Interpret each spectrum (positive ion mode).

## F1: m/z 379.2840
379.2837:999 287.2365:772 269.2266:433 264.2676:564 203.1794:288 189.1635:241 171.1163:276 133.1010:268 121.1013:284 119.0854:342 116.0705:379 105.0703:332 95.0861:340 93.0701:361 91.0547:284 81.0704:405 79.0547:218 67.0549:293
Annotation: By mass alone: 116.0705 C5H10NO2+, 93.0701 C7H9+, 81.0704 C6H9+. Retention 267 s.

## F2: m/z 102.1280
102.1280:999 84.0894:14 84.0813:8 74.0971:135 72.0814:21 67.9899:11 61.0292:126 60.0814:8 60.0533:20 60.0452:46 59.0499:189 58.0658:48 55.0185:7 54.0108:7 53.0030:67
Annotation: Neutral losses: C2H4 to 74.0971. Fragment formulas: 74.0971 C4H12N+, 72.0814 C4H10N+, 60.0814 C3H10N+, 58.0658 C3H8N+. Ion formula probably C6H16N+. Retention 308 s.

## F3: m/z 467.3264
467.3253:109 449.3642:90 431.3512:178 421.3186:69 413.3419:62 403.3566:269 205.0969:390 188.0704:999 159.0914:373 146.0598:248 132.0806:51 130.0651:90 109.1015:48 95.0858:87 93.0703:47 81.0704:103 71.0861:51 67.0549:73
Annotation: Main product ions: 205.0969 C11H13N2O2+, 188.0704 C11H10NO2+, 159.0914 C10H11N2+, 146.0598 C9H8NO+, 130.0651 C9H8N+, 81.0704 C6H9+. Tentatively the lipid FA 18:2 amide of tryptophan (C29H42N2O3, [M+H]+). Retention 267 s.

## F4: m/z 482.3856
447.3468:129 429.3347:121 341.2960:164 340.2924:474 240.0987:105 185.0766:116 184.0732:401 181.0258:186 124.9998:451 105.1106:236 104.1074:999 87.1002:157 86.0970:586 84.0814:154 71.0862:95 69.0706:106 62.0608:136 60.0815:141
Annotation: By mass alone: 104.1074 C5H14NO+, 86.0970 C5H12N+, 84.0814 C5H10N+. Retention 255 s.

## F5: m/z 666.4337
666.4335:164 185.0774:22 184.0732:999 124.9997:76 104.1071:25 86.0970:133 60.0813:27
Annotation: Main product ions: 184.0732 C5H15NO4P+, 86.0970 C5H12N+. Tentatively the lipid PC 25:1;O2 (C33H64NO10P, [M+H]+). Retention 257 s.

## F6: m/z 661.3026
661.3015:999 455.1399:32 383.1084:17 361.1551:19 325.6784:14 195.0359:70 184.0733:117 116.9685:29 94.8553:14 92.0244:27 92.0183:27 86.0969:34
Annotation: By mass alone: 92.0244 C4H2N3+, 86.0969 C5H12N+. Retention 294 s.

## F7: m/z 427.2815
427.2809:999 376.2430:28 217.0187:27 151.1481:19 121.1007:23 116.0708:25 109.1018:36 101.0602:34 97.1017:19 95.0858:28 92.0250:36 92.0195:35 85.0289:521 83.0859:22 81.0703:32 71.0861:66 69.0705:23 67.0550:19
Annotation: Likely formula C25H40O4 ([M+Na]+, ion C25H40NaO4+). Another ion of the same compound would help confirm this. Retention 276 s.

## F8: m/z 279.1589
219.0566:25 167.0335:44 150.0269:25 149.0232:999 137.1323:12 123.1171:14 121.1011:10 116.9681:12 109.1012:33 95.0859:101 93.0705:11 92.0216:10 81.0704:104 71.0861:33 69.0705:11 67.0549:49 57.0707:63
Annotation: Main product ions: 149.0232 C8H5O3+, 95.0859 C7H11+, 81.0704 C6H9+, 57.0707 C4H9+. [M+H]+ of C16H22O4; a weak lead is Dibutyl phthalate, CCCCOC(=O)c1ccccc1C(=O)OCCCC or something close to it. Class: Benzene and substituted derivatives. Retention 277 s.
Structure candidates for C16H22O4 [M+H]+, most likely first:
0.66 Dibutyl phthalate, CCCCOC(=O)c1ccccc1C(=O)OCCCC
0.08 Diisobutyl phthalate, CC(C)COC(=O)c1ccccc1C(=O)OCC(C)C
0.26 other

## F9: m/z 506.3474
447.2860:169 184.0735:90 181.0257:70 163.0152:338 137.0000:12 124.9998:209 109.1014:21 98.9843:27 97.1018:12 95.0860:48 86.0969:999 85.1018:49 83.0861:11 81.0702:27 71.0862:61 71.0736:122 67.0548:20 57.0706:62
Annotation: By mass alone: 86.0969 C5H12N+, 71.0862 C5H11+. Retention 300 s.

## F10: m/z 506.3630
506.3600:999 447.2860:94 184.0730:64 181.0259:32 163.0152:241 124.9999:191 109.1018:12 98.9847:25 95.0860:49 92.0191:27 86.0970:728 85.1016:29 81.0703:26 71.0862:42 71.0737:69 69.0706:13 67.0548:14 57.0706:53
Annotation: By mass alone: 95.0860 C7H11+, 86.0970 C5H12N+, 71.0862 C5H11+. Retention 296 s.

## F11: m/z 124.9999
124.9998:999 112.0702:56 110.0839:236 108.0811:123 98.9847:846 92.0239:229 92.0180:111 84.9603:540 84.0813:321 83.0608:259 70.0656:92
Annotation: No confident match or formula. Retention 304 s.

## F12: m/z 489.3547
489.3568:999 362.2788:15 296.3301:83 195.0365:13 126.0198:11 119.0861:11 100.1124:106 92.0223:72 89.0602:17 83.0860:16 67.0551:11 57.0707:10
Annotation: Ion formula probably C28H50NaO5+. Another ion of the same compound would help confirm this. Retention 266 s.

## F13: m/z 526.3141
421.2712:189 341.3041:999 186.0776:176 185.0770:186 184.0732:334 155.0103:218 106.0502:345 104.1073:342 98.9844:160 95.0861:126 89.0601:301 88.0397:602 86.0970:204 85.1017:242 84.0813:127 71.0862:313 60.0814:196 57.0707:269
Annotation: Fragment formulas: 106.0502 C3H8NO3+, 104.1073 C5H14NO+, 88.0397 C3H6NO2+. Ion formula C24H49NO9P+; adduct and structure open. Retention 256 s.

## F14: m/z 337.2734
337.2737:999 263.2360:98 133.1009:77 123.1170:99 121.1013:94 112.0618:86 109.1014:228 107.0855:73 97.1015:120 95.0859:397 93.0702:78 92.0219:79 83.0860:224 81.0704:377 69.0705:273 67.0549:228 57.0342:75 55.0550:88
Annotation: Fragments: 109.1014 C8H13+, 95.0859 C7H11+, 83.0860 C6H11+, 81.0704 C6H9+, 69.0705 C5H9+, 67.0549 C5H7+. Likely the lipid MG 18:2 (C21H38O4, [M+H-H2O]+). Retention 279 s.

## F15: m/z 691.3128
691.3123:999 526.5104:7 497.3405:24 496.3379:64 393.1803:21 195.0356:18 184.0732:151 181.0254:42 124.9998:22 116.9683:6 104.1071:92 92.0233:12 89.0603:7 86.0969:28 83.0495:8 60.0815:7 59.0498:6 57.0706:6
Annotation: By mass alone: 104.1071 C5H14NO+, 86.0969 C5H12N+, 83.0495 C5H7O+. Retention 267 s.

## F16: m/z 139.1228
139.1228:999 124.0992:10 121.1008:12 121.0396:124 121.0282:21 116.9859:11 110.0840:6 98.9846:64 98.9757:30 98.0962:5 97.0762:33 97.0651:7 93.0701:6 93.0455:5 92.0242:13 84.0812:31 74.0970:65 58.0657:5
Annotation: Neutral losses: C3H6 to 97.0762. Ion formula probably C8H15N2+. This spectrum alone may not be enough to confirm it. Retention 278 s.

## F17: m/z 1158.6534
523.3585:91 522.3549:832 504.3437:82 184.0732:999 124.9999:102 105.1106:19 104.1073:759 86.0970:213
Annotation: By mass alone: 104.1073 C5H14NO+, 86.0970 C5H12N+. Retention 250 s.

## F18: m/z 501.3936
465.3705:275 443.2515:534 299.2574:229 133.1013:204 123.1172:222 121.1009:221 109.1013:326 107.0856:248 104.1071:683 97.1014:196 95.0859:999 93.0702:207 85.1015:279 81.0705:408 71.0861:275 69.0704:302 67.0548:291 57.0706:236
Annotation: By mass alone: 104.1071 C5H14NO+, 95.0859 C7H11+, 81.0705 C6H9+. Retention 263 s.

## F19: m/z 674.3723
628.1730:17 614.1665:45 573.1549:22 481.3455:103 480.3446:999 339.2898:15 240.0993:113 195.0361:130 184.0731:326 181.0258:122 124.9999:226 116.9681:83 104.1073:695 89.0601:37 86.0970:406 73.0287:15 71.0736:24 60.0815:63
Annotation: By mass alone: 104.1073 C5H14NO+, 86.0970 C5H12N+, 60.0815 C3H10N+. Retention 257 s.

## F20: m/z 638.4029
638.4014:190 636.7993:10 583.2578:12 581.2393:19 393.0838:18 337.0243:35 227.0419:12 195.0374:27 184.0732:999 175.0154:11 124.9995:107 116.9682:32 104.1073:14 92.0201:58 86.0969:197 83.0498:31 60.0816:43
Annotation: Fragments: 184.0732 C5H15NO4P+, 124.9995 C2H6O4P+, 86.0969 C5H12N+, 60.0816 C3H10N+. Tentatively the lipid PC 23:1;O2 (C31H60NO10P, [M+H]+). Retention 288 s.

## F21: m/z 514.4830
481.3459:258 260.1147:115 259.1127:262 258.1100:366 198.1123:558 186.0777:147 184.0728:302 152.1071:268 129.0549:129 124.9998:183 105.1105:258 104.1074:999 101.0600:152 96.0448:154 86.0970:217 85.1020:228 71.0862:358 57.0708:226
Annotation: By mass alone: 152.1071 C9H14NO+, 104.1074 C5H14NO+, 71.0862 C5H11+. Retention 254 s.

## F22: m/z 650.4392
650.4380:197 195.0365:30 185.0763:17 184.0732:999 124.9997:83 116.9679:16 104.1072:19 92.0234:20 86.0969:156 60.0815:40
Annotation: Main product ions: 184.0732 C5H15NO4P+, 124.9997 C2H6O4P+, 86.0969 C5H12N+, 60.0815 C3H10N+. Likely the lipid PC 25:1;O (C33H65NO9P, [M]+). Retention 270 s.

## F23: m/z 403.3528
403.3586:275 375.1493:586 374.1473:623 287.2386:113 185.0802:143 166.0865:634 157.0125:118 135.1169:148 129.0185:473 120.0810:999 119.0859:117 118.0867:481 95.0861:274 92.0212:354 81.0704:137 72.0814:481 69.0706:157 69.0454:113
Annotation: By mass alone: 120.0810 C8H10N+, 118.0867 C5H12NO2+, 72.0814 C4H10N+. Retention 282 s.

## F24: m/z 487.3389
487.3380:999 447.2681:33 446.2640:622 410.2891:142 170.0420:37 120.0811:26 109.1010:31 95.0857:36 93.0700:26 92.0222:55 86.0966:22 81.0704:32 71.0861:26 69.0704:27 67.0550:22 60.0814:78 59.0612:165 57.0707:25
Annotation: Ion formula probably C28H48NaO5+. Another ion of the same compound would help confirm this. Retention 291 s.

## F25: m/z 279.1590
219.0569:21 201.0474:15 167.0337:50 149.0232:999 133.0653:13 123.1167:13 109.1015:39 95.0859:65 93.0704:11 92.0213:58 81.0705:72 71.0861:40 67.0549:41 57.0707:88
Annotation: Assigned ions: 167.0337 C8H7O4+, 149.0232 C8H5O3+, 95.0859 C7H11+, 81.0705 C6H9+, 67.0549 C5H7+, 57.0707 C4H9+. [M+H]+ of C16H22O4; a weak lead is Dibutyl phthalate, CCCCOC(=O)c1ccccc1C(=O)OCCCC or something close to it. Retention 249 s.
Structure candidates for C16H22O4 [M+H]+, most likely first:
0.66 Dibutyl phthalate, CCCCOC(=O)c1ccccc1C(=O)OCCCC
0.08 Diisobutyl phthalate, CC(C)COC(=O)c1ccccc1C(=O)OCC(C)C
0.26 other

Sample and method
Organism or sample type: Homo sapiens
MS platform: Q-Exactive MS
Study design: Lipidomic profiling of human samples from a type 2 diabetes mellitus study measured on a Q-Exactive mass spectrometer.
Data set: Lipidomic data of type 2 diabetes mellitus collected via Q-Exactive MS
